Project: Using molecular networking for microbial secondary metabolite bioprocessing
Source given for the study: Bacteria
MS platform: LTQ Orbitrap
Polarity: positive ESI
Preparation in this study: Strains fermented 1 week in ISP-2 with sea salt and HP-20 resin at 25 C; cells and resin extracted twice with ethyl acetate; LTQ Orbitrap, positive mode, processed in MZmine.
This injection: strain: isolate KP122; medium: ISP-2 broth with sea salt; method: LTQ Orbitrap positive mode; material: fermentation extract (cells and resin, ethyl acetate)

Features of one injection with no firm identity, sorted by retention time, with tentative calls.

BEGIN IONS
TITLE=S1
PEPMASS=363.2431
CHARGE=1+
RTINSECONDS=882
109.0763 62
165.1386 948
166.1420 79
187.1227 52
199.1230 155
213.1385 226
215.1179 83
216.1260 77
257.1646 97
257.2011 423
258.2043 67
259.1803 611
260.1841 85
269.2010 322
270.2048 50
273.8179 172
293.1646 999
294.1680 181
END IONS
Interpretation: Low-mass fragments fit 165.1386 C10H17N2+, 109.0763 C6H9N2+.

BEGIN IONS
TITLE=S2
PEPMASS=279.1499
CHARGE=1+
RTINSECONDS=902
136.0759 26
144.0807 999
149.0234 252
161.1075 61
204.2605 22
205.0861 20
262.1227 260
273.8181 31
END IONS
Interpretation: Low-mass fragments fit 161.1075 C10H13N2+, 144.0807 C10H10N+.

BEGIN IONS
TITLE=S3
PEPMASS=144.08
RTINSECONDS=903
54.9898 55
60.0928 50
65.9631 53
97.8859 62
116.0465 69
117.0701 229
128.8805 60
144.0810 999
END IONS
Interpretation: Low-mass fragments fit 117.0701 C9H9+.

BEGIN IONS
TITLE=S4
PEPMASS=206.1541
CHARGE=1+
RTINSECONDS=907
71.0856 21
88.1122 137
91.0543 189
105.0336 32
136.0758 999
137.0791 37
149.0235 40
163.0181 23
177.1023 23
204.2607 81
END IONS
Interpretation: Low-mass fragments fit 136.0758 C8H10NO+, 91.0543 C7H7+, 88.1122 C5H14N+. Often a marker: 136.0758 (tyrosine immonium), 91.0543 (benzyl or tropylium); isomers are possible.

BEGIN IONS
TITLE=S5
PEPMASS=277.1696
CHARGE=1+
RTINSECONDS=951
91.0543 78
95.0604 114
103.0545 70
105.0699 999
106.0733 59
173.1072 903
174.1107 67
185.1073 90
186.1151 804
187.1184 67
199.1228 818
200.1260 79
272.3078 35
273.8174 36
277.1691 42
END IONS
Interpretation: Low-mass fragments fit 173.1072 C11H13N2+, 105.0699 C8H9+, 103.0545 C8H7+, 95.0604 C5H7N2+, 91.0543 C7H7+.

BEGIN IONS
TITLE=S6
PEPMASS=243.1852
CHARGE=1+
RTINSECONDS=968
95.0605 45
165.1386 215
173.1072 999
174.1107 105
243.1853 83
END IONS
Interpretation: Low-mass fragments fit 173.1072 C11H13N2+, 165.1386 C10H17N2+.

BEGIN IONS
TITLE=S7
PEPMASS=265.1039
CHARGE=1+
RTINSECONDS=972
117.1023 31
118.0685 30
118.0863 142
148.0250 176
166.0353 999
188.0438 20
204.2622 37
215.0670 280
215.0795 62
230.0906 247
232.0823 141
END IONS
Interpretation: Low-mass fragments fit 118.0863 C5H12NO2+.

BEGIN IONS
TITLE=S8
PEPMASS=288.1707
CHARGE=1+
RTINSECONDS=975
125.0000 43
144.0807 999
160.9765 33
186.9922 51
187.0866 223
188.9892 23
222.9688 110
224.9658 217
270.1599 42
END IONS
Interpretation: Low-mass fragments fit 144.0807 C10H10N+.

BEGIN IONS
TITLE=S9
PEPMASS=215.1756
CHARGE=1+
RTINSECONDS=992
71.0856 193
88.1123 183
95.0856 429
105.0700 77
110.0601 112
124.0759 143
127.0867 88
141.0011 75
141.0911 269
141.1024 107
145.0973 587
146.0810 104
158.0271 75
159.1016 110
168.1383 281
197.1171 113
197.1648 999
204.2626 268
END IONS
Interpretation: Low-mass fragments fit 168.1383 C10H18NO+, 145.0973 C6H13N2O2+, 141.1024 C7H13N2O+, 141.0911 C8H13O2+, 127.0867 C6H11N2O+, 95.0856 C7H11+, 88.1123 C5H14N+, 71.0856 C5H11+.

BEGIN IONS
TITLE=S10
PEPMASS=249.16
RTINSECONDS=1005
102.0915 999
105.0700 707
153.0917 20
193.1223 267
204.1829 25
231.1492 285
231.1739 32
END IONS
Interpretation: Low-mass fragments fit 105.0700 C8H9+, 102.0915 C5H12NO+.

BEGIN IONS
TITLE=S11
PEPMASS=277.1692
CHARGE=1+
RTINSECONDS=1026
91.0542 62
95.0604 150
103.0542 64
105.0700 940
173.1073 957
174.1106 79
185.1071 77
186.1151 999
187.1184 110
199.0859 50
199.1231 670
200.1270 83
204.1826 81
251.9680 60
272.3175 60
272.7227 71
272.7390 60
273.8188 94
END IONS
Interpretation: Low-mass fragments fit 173.1073 C11H13N2+, 105.0700 C8H9+, 103.0542 C8H7+, 95.0604 C5H7N2+, 91.0542 C7H7+.

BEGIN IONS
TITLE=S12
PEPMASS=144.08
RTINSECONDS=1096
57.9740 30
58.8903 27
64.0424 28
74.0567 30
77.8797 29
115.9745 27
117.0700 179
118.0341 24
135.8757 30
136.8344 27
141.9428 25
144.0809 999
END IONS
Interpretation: Low-mass fragments fit 117.0700 C9H9+.

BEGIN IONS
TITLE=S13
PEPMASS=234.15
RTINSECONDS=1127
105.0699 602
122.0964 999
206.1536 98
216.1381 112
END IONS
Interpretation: Low-mass fragments fit 122.0964 C8H12N+, 105.0699 C8H9+.

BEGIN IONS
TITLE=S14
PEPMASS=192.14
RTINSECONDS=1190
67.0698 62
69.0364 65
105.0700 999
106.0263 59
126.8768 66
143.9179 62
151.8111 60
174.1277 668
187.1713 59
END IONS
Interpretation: Low-mass fragments fit 174.1277 C12H16N+, 105.0700 C8H9+.

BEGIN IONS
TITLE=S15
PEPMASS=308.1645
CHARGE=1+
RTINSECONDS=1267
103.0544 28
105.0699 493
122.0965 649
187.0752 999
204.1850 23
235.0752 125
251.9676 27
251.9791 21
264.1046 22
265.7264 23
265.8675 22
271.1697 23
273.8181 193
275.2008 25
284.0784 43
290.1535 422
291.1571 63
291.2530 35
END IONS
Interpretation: Low-mass fragments fit 122.0965 C8H12N+, 105.0699 C8H9+.

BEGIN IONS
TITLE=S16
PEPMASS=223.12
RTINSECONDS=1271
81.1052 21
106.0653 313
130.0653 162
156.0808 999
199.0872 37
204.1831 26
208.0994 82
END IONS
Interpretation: Low-mass fragments fit 156.0808 C11H10N+, 130.0653 C9H8N+, 106.0653 C7H8N+. Often a marker: 130.0653 (indole methylene); isomers are possible.

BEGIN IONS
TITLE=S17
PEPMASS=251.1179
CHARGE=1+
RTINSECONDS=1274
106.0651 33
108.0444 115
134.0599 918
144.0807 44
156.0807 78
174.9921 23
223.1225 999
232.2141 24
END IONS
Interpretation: Low-mass fragments fit 156.0807 C11H10N+.

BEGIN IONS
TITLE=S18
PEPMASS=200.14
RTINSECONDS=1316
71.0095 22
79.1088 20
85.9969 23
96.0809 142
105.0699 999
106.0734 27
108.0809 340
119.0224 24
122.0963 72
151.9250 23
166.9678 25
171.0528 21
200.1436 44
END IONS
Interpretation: Low-mass fragments fit 122.0963 C8H12N+, 108.0809 C7H10N+, 105.0699 C8H9+, 96.0809 C6H10N+.

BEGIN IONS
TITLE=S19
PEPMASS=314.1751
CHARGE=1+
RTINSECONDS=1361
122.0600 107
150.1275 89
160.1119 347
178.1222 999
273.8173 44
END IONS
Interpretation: Low-mass fragments fit 160.1119 C11H14N+, 150.1275 C10H16N+, 122.0600 C7H8NO+.

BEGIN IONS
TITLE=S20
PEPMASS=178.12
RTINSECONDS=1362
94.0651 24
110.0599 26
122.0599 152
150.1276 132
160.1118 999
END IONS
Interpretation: No annotation.

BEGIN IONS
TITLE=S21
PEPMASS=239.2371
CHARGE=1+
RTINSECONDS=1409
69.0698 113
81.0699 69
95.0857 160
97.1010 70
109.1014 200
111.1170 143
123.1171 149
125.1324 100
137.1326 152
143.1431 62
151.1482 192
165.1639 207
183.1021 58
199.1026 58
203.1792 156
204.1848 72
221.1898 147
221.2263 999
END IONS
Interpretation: Low-mass fragments fit 165.1639 C12H21+, 151.1482 C11H19+, 143.1431 C9H19O+, 137.1326 C10H17+, 125.1324 C9H17+, 123.1171 C9H15+, 111.1170 C8H15+, 109.1014 C8H13+, 97.1010 C7H13+, 95.0857 C7H11+, 81.0699 C6H9+, 69.0698 C5H9+.

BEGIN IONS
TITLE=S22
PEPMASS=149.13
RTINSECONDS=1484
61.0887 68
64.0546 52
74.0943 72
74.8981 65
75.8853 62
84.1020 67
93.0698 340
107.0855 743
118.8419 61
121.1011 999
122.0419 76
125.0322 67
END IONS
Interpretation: Unassigned.

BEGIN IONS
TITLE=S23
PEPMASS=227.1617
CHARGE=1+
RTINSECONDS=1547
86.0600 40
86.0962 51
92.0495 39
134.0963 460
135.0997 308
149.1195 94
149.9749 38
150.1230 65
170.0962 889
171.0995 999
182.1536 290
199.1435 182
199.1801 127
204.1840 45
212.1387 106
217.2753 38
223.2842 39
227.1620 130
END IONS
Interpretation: The ion is C16H20N+. The selected precursor is its M+1 isotope peak.

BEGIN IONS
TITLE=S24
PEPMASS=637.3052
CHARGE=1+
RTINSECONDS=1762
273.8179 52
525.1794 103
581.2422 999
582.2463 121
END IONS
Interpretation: No confident match or formula.

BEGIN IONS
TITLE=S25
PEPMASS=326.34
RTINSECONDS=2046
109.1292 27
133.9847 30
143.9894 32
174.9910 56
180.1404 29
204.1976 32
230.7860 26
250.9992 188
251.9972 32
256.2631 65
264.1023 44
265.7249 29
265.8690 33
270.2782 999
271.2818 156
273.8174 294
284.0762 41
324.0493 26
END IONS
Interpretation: No confident match or formula.
